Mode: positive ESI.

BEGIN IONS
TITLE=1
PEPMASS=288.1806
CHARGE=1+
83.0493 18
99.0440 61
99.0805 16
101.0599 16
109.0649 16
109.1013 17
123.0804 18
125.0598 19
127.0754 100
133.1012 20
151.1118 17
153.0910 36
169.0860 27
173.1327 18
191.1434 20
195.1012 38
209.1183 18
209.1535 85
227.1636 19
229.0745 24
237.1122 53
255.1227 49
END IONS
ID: Tentative composition C14H26NO5+. (p = 0.51). tR 1.9 min.
Assigned peaks: m/z 227.1636 C13H23O3+ loss of CH3NO2 | m/z 209.1535 C13H21O2+ loss of CH5NO3 | m/z 209.1183 C12H17O3+ loss of C2H9NO2 | m/z 195.1012 C11H15O3+ loss of C3H11NO2 | m/z 191.1434 C13H19O+ loss of CH7NO4 | m/z 173.1327 C13H17+ | m/z 169.0860 C9H13O3+ | m/z 153.0910 C9H13O2+ | m/z 151.1118 C10H15O+ | m/z 133.1012 C10H13+ | m/z 127.0754 C7H11O2+ | m/z 125.0598 C7H9O2+ | m/z 123.0804 C8H11O+ | m/z 109.1013 C8H13+ | m/z 109.0649 C7H9O+ | m/z 101.0599 C5H9O2+ | m/z 99.0805 C6H11O+ | m/z 99.0440 C5H7O2+ | m/z 83.0493 C5H7O+

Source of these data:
Species: Homo sapiens
Instrument: Q Exactive
Method: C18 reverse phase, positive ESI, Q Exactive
Material: oral cavity swab
Extract: ethanol-water (9:1)
Time: day 6
